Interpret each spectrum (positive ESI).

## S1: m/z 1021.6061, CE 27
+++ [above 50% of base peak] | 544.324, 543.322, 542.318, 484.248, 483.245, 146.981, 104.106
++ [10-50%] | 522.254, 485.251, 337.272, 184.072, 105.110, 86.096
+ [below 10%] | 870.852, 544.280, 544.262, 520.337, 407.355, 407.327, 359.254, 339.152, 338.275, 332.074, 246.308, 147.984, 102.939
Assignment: By mass alone: 104.106 C5H14NO+, 86.096 C5H12N+. Possible markers: 104.106 (choline). Formula: undetermined. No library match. Elutes at 147 s.

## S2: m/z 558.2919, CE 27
+++ [above 50% of base peak] | 499.219 [C23H41KO7P+ (C3H9N lost)], 162.955 [C2H5KO4P+], 104.106 [C5H14NO+]
++ [10-50%] | 558.292 [precursor], 86.096 [C5H12N+]
+ [below 10%] | 337.271 [C21H37O3+]
Assignment: Likely the lipid LPC 18:2 (C26H50NO7P, [M+K]+). Estimated probability 0.80. Elutes at 148 s.

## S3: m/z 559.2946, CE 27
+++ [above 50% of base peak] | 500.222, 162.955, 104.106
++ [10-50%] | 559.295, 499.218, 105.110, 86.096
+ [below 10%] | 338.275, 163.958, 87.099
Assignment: Likely the lipid LPC 18:2 (C26H50NO7P, [M+K]+). The selected precursor is its M+1 isotope peak. Estimated probability 0.72. Elutes at 148 s.

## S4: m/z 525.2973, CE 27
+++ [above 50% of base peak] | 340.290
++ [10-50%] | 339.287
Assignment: The ion is C24H47NO9P+. Likely class: Glycerophospholipids. The selected precursor is its M+1 isotope peak. Estimated probability 0.93. Elutes at 148 s.

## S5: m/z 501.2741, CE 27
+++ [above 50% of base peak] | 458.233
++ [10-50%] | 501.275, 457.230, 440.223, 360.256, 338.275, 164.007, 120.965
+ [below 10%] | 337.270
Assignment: Likely the lipid LPE 18:2 (C23H44NO7P, [M+Na]+). The selected precursor is its M+1 isotope peak. Estimated probability 0.88. Elutes at 149 s.

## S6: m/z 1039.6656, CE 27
+++ [above 50% of base peak] | 184.072 [C5H15NO4P+]
++ [10-50%] | 520.336, 502.326, 104.106 [C5H14NO+]
Assignment: Ion formula probably C52H101N2O14P2+. Estimated probability 0.84. Elutes at 149 s.

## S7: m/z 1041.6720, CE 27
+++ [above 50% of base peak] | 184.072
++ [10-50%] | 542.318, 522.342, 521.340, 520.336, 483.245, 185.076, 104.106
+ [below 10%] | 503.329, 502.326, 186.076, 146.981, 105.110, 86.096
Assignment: Ion formula probably C52H101N2O14P2+. The selected precursor is its M+2 isotope peak. Estimated probability 0.70. Elutes at 149 s.

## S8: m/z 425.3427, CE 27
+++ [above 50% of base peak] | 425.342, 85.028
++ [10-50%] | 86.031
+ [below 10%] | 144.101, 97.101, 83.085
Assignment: Tentatively the lipid CAR 18:2 (C25H46NO4, [M]+). The selected precursor is its M+1 isotope peak. Estimated probability 0.56. Elutes at 149 s.

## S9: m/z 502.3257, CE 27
+++ [above 50% of base peak] | 502.326 [precursor]
++ [10-50%] | 459.235, 443.253 [C23H40O6P+ (C3H9N lost)], 86.096 [C5H12N+]
+ [below 10%] | 458.233, 441.224, 407.113, 339.278, 338.275, 307.262 [C20H35O2+], 195.002, 189.110, 184.072 [C5H15NO4P+], 181.024 [C5H10O5P+], 171.100 [C9H15O3+], 164.007, 163.014 [C5H8O4P+], 149.095 [C10H13O+], 133.100 [C10H13+], 124.999 [C2H6O4P+], 122.969, 121.100 [C9H13+], 120.965, 109.100 [C8H13+], 95.085 [C7H11+], 89.059, 81.069 [C6H9+]
Assignment: Tentatively the lipid LPC 18:2 (C26H50NO7P, [M+H-H2O]+). Estimated probability 0.70. Elutes at 150 s.

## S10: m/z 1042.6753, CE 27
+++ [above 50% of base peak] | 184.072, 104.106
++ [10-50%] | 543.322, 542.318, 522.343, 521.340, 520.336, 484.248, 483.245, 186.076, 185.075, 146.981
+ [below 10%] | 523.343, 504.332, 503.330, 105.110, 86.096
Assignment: By mass alone: 104.106 C5H14NO+, 86.096 C5H12N+. Possible markers: 104.106 (choline). Formula: undetermined. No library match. Elutes at 150 s.

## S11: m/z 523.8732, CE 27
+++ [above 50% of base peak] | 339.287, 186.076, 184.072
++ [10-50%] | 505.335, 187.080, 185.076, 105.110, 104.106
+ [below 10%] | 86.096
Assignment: By mass alone: 104.106 C5H14NO+, 86.096 C5H12N+. Possible markers: 104.106 (choline). Formula: undetermined. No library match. The spectrum may be mixed. Elutes at 150 s.

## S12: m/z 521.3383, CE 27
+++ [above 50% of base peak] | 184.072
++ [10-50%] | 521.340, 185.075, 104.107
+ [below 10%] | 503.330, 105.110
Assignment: Likely the lipid LPC 18:2 (C26H50NO7P, [M+H]+). The selected precursor is its M+1 isotope peak. Estimated probability 0.76. Elutes at 151 s.

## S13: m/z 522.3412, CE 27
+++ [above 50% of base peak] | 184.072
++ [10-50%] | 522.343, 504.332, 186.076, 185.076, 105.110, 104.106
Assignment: Tentatively the lipid LPC 18:2 (C26H50NO7P, [M+H]+). The selected precursor is its M+2 isotope peak. Estimated probability 0.66. Elutes at 151 s.

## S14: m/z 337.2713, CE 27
+++ [above 50% of base peak] | 337.271 [precursor], 95.085 [C7H11+], 81.069 [C6H9+]
++ [10-50%] | 147.116 [C11H15+], 135.116 [C10H15+], 133.100 [C10H13+], 123.116 [C9H15+], 121.100 [C9H13+], 119.085 [C9H11+], 109.101 [C8H13+], 107.085 [C8H11+], 105.069 [C8H9+], 97.101 [C7H13+], 93.069 [C7H9+], 91.054 [C7H7+], 83.085 [C6H11+]
+ [below 10%] | 263.235 [C18H31O+ (C3H6O2 lost)], 175.146 [C13H19+], 163.147 [C12H19+], 161.131 [C12H17+], 149.131 [C11H17+], 137.132 [C10H17+], 137.095 [C9H13O+], 111.080 [C7H11O+], 97.064 [C6H9O+], 79.054 [C6H7+]
Assignment: Tentatively the lipid MG 18:2 (C21H38O4, [M+H-H2O]+). Estimated probability 0.50. Elutes at 152 s.

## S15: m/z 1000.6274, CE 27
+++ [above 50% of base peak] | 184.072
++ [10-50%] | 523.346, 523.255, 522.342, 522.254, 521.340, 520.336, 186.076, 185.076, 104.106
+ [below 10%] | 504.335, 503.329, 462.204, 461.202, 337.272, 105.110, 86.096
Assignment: By mass alone: 104.106 C5H14NO+, 86.096 C5H12N+. Possible markers: 104.106 (choline). Formula: undetermined. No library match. Elutes at 152 s.

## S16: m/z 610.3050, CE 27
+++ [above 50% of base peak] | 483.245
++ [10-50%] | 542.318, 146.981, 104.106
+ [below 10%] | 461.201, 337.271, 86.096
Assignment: By mass alone: 104.106 C5H14NO+, 86.096 C5H12N+. Possible markers: 104.106 (choline). Candidate ion formulas, none certain: C27H48NO14+ (score 0.23, explains 94%). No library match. Elutes at 152 s.

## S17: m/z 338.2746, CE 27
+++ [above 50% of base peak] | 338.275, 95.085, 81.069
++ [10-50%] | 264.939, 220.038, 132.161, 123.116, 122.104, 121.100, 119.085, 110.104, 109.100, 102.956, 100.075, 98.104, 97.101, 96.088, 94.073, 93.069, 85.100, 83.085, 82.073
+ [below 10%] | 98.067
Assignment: Tentatively the lipid MG 18:2 (C21H38O4, [M+H-H2O]+). The selected precursor is its M+1 isotope peak. Estimated probability 0.51. Elutes at 152 s.

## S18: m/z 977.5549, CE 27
+++ [above 50% of base peak] | 500.271, 457.229
++ [10-50%] | 439.219, 164.008 [C2H8NNaO4P+]
+ [below 10%] | 337.272, 120.965
Assignment: Ion formula probably C46H88N2NaO14P2+. Likely class: Glycerophospholipids. Estimated probability 0.88. Elutes at 152 s.

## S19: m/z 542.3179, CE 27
+++ [above 50% of base peak] | 483.245 [C23H41NaO7P+ (C3H9N lost)], 104.106 [C5H14NO+]
++ [10-50%] | 542.318 [precursor], 337.271, 146.981 [C2H5NaO4P+]
+ [below 10%] | 359.253, 86.096 [C5H12N+]
Assignment: Ion C26H50NNaO7P+, likely [M+Na]+ of C26H50NO7P; structure open. Likely class: Glycerophospholipids. Estimated probability 0.99. Elutes at 152 s.

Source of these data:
Organism or sample type: Helicoverpa armigera
Instrument: Thermo Fusion Tribrid Orbitrap
Time: mid response (12-24 h)
Method: positive mode
Treatment: artificial diet (control)
Medium: artificial diet
Material: whole larvae
Sample: sample source: Mid
Study: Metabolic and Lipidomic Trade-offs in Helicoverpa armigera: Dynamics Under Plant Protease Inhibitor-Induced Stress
